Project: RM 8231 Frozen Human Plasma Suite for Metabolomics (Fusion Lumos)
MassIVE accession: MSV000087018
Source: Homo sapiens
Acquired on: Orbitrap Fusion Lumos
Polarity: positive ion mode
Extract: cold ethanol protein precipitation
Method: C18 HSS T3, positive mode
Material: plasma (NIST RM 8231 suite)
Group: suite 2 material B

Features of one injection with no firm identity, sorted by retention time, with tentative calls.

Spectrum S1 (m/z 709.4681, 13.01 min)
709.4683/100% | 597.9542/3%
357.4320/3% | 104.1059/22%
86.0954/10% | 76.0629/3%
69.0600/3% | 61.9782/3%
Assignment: By mass alone: 104.1059 C5H14NO+, 86.0954 C5H12N+. Often a marker: 104.1059 (choline), 86.0954 (leucine or isoleucine immonium); isomers are possible. No confident formula. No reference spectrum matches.

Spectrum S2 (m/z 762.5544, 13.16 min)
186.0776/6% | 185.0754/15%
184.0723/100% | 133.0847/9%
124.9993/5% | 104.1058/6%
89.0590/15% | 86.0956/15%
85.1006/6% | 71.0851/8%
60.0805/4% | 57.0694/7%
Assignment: By mass alone: 133.0847 C6H13O3+, 104.1058 C5H14NO+, 89.0590 C4H9O2+, 86.0956 C5H12N+, 85.1006 C6H13+, 71.0851 C5H11+, 57.0694 C4H9+. Often a marker: 89.0590 (polyethylene glycol unit); isomers are possible. No confident formula. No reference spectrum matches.

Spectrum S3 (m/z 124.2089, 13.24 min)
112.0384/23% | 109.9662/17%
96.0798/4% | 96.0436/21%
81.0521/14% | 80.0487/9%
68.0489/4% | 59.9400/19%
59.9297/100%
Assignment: No confident formula. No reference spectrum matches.

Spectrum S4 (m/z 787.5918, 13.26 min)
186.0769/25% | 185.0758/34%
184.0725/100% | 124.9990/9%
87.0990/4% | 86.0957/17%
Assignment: Ion formula probably C43H84N2O8P+. Another ion of the same compound would help confirm this. Estimated probability 0.74.
Annotated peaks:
184.0725: C5H15NO4P+
124.9990: C2H6O4P+
86.0957: C5H12N+

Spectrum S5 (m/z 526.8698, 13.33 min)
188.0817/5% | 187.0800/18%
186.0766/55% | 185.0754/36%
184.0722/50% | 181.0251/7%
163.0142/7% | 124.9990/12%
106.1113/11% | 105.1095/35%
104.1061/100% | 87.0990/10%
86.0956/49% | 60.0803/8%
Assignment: By mass alone: 104.1061 C5H14NO+, 86.0956 C5H12N+, 60.0803 C3H10N+. Often a marker: 104.1061 (choline); isomers are possible. No confident formula. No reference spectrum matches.

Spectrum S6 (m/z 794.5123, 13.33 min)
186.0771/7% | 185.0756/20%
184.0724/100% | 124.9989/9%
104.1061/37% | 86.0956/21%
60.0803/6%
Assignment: By mass alone: 104.1061 C5H14NO+, 86.0956 C5H12N+, 60.0803 C3H10N+. Often a marker: 104.1061 (choline); isomers are possible. No confident formula. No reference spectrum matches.

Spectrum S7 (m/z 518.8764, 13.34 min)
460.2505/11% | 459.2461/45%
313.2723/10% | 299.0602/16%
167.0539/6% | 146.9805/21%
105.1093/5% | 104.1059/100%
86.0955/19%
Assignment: By mass alone: 104.1059 C5H14NO+, 86.0955 C5H12N+. Often a marker: 104.1059 (choline); isomers are possible. No confident formula. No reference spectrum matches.

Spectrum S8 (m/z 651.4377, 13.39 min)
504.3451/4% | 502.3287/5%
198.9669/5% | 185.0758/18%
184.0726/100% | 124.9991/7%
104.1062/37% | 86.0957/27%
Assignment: By mass alone: 104.1062 C5H14NO+, 86.0957 C5H12N+. Often a marker: 104.1062 (choline); isomers are possible. No confident formula. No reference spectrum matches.

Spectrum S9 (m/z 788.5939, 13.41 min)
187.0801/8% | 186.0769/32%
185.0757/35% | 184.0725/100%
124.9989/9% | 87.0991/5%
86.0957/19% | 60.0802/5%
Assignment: By mass alone: 86.0957 C5H12N+, 60.0802 C3H10N+. No confident formula. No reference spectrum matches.

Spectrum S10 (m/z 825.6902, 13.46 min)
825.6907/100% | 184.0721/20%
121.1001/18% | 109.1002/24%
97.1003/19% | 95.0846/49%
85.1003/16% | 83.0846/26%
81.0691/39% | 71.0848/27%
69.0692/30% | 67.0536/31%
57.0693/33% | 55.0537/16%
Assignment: By mass alone: 121.1001 C9H13+, 109.1002 C8H13+, 97.1003 C7H13+, 95.0846 C7H11+, 85.1003 C6H13+, 83.0846 C6H11+, 81.0691 C6H9+, 71.0848 C5H11+, 69.0692 C5H9+, 67.0536 C5H7+, 57.0693 C4H9+, 55.0537 C4H7+. No confident formula. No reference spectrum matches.

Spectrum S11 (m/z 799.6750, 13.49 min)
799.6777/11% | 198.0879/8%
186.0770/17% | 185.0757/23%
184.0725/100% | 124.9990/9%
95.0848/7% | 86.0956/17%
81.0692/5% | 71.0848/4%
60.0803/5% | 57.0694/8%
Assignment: By mass alone: 95.0848 C7H11+, 86.0956 C5H12N+, 57.0694 C4H9+. No confident formula. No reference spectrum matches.

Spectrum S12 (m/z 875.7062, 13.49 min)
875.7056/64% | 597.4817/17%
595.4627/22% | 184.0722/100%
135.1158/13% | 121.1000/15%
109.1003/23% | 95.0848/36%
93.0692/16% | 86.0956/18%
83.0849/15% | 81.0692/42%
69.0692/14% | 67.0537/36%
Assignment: By mass alone: 135.1158 C10H15+, 121.1000 C9H13+, 109.1003 C8H13+, 95.0848 C7H11+, 93.0692 C7H9+, 86.0956 C5H12N+, 83.0849 C6H11+, 81.0692 C6H9+, 69.0692 C5H9+, 67.0537 C5H7+. No confident formula. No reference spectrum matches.

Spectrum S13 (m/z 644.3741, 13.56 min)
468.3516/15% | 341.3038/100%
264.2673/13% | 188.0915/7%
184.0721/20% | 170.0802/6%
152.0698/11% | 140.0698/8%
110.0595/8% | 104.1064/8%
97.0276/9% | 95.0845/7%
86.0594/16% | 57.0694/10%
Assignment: Composition C29H59NO12P+; not identified further.

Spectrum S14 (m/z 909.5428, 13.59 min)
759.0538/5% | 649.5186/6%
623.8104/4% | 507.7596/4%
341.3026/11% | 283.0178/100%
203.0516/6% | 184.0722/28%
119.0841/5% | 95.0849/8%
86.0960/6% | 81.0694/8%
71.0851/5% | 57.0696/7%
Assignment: Ion C47H83NaO13P+, likely [M+Na]+ of C47H83O13P; structure open. Class: Glycerophospholipids. Estimated probability 0.78.
Annotated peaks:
649.5186: C36H73O9+
341.3026: C21H41O3+
283.0178: C6H13NaO9P+
203.0516: C6H12NaO6+
184.0722: C9H12O4+•
119.0841: C9H11+
95.0849: C7H11+
81.0694: C6H9+
71.0851: C5H11+
57.0696: C4H9+

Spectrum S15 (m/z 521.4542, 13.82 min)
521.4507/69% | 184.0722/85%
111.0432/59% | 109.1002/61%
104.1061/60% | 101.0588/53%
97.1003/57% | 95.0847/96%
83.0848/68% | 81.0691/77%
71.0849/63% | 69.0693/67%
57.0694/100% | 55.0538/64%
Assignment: By mass alone: 111.0432 C6H7O2+, 109.1002 C8H13+, 104.1061 C5H14NO+, 101.0588 C5H9O2+, 97.1003 C7H13+, 95.0847 C7H11+, 83.0848 C6H11+, 81.0691 C6H9+, 71.0849 C5H11+, 69.0693 C5H9+, 57.0694 C4H9+, 55.0538 C4H7+. Often a marker: 104.1061 (choline); isomers are possible. No confident formula. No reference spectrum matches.

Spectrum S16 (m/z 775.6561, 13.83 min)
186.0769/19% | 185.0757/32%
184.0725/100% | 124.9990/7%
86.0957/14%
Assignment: Ion formula probably C44H90N2O6P+. The selected precursor is its M+2 isotope peak. Estimated probability 0.52.

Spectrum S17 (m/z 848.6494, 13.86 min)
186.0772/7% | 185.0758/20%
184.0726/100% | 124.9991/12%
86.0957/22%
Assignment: Ion C50H91NO7P+, likely [M+H]+ of C50H90NO7P; structure open. Estimated probability 0.86.
Annotated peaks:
184.0726: C5H15NO4P+
124.9991: C2H6O4P+
86.0957: C5H12N+

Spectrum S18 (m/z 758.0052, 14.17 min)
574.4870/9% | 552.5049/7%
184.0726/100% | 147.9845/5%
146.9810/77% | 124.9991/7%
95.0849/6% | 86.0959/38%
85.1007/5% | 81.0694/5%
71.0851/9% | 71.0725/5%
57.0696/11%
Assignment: By mass alone: 95.0849 C7H11+, 86.0959 C5H12N+, 81.0694 C6H9+, 71.0851 C5H11+, 57.0696 C4H9+. No confident formula. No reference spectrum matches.

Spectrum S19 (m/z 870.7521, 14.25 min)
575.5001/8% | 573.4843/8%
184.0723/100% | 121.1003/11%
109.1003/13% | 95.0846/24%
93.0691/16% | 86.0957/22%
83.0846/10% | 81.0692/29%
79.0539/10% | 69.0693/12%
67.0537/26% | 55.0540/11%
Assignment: By mass alone: 121.1003 C9H13+, 109.1003 C8H13+, 95.0846 C7H11+, 93.0691 C7H9+, 86.0957 C5H12N+, 83.0846 C6H11+, 81.0692 C6H9+, 79.0539 C6H7+, 69.0693 C5H9+, 67.0537 C5H7+, 55.0540 C4H7+. No confident formula. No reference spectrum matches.

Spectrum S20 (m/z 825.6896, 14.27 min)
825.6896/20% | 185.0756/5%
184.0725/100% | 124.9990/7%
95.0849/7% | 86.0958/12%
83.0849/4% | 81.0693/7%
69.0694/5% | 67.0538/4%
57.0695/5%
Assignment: By mass alone: 95.0849 C7H11+, 86.0958 C5H12N+, 81.0693 C6H9+, 69.0694 C5H9+. No confident formula. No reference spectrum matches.

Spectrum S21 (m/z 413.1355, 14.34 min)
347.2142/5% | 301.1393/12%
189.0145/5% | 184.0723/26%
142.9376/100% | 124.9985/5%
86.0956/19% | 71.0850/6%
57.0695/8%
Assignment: By mass alone: 86.0956 C5H12N+, 71.0850 C5H11+, 57.0695 C4H9+. No confident formula. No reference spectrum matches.

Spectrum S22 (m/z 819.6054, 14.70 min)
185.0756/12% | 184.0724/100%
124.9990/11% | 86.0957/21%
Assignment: A weak lead: PC O-40:7, C48H84NO7P, [M+H]+. The selected precursor is its M+1 isotope peak. Estimated probability 0.51.

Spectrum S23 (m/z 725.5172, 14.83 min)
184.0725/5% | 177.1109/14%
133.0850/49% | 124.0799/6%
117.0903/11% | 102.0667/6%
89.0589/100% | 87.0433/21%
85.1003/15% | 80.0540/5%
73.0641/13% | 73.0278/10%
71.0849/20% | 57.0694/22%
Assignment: Tentative formulas, best first: C41H73O10+ (score 0.78, explains 87%). Top candidate: [M+H]+ of C41H72O10. If C41H73O10+: main product ions: 117.0903 C6H13O2+, 87.0433 C4H7O2+, 85.1003 C6H13+, 73.0641 C4H9O+, 73.0278 C3H5O2+, 71.0849 C5H11+, 57.0694 C4H9+. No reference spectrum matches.

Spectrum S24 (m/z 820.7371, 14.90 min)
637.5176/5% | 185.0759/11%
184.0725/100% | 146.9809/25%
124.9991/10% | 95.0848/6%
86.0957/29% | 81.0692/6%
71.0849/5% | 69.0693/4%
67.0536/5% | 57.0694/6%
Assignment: By mass alone: 95.0848 C7H11+, 86.0957 C5H12N+, 81.0692 C6H9+, 67.0536 C5H7+, 57.0694 C4H9+. No confident formula. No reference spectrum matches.

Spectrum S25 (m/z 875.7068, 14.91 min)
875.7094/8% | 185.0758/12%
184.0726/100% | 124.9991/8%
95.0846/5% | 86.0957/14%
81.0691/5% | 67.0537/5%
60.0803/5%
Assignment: By mass alone: 95.0846 C7H11+, 86.0957 C5H12N+, 81.0691 C6H9+, 67.0537 C5H7+, 60.0803 C3H10N+. No confident formula. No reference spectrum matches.

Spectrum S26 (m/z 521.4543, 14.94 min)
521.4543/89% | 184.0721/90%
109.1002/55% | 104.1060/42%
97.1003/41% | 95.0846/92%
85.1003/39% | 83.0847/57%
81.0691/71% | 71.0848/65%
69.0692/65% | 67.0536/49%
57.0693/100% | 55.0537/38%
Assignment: By mass alone: 109.1002 C8H13+, 104.1060 C5H14NO+, 97.1003 C7H13+, 95.0846 C7H11+, 85.1003 C6H13+, 83.0847 C6H11+, 81.0691 C6H9+, 71.0848 C5H11+, 69.0692 C5H9+, 67.0536 C5H7+, 57.0693 C4H9+, 55.0537 C4H7+. Often a marker: 104.1060 (choline); isomers are possible. No confident formula. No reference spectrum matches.

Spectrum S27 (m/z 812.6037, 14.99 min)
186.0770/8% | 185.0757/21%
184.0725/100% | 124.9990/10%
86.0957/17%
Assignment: Probably PC 38:4, C46H84NO8P, as [M+H]+. The selected precursor is its M+2 isotope peak. Estimated probability 0.79.

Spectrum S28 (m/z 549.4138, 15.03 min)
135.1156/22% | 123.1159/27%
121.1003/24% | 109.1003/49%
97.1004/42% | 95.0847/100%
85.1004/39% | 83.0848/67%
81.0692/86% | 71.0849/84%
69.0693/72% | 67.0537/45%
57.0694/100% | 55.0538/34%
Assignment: Tentative formulas, best first: C33H57O6+ (score 0.70, explains 100%). If C33H57O6+: fragment formulas: 135.1156 C10H15+, 123.1159 C9H15+, 121.1003 C9H13+, 109.1003 C8H13+, 97.1004 C7H13+, 95.0847 C7H11+, 85.1004 C6H13+, 83.0848 C6H11+, 81.0692 C6H9+, 71.0849 C5H11+, 69.0693 C5H9+, 67.0537 C5H7+, 57.0694 C4H9+, 55.0538 C4H7+. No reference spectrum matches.

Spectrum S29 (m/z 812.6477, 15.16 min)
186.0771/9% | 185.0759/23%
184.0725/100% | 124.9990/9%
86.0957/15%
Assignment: Ion formula probably C47H91NO7P+. Estimated probability 0.83.
Annotated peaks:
184.0725: C5H15NO4P+
124.9990: C2H6O4P+
86.0957: C5H12N+
